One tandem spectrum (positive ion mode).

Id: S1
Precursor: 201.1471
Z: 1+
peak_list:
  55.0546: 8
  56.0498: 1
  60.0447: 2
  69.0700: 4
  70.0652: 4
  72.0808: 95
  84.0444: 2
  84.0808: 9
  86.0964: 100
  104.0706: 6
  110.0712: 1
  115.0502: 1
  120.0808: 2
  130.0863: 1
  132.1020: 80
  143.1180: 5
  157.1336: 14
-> Small ions: 157.1336 C8H17N2O+, 132.1020 C6H14NO2+, 55.0546 C4H7+. Observed at 1.0 min.

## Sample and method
Species: Mus musculus
Mass spectrometer: Q Exactive
Setting: jejunum
Health: healthy
Distance from anus: 35 cm
Material: small intestine tissue
Treatment: uninfected control
Method: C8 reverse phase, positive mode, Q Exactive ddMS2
Time: 89 days post infection
Project: Mice GIMap Small-Intestine Positive
